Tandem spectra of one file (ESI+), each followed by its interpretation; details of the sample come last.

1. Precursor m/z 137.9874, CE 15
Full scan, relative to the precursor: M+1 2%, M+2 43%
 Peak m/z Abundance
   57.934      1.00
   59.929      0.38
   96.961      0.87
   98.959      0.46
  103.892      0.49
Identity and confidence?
Likely inorganic or metal-containing ion. A better scan would help confirm this. Confidence 0.78. Retention 14.9 min.

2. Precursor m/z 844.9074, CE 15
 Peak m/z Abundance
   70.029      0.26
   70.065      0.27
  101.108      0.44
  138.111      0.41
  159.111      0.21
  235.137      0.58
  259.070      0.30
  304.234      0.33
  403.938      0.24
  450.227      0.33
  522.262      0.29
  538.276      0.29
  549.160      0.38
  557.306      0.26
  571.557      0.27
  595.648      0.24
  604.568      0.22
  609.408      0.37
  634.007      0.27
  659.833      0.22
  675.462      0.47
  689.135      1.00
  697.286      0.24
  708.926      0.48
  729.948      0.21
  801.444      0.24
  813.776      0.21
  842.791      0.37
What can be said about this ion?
Unassigned. The spectrum may be mixed. Retention 14.9 min.

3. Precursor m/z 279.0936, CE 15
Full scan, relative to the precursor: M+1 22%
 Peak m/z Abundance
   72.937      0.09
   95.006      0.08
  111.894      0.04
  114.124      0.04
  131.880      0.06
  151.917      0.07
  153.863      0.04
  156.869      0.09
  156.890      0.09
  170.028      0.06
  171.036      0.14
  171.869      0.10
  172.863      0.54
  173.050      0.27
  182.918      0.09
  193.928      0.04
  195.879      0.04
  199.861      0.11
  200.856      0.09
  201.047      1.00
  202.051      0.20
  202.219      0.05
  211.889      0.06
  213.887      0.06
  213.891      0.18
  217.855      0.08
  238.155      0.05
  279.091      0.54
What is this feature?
Mass differences fit C6H6 to 201.047. Tentatively Triphenylphosphine oxide, O=P(c1ccccc1)(c1ccccc1)c1ccccc1 (C18H15OP, [M+H]+). Class: Benzene and substituted derivatives. Confidence 0.62. Retention 14.9 min.
Ranked candidates for C18H15OP [M+H]+: Triphenylphosphine oxide, O=P(c1ccccc1)(c1ccccc1)c1ccccc1, p=0.62; something else, p=0.38

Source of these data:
Mass spectrometer: Waters SYNAPT G2-S
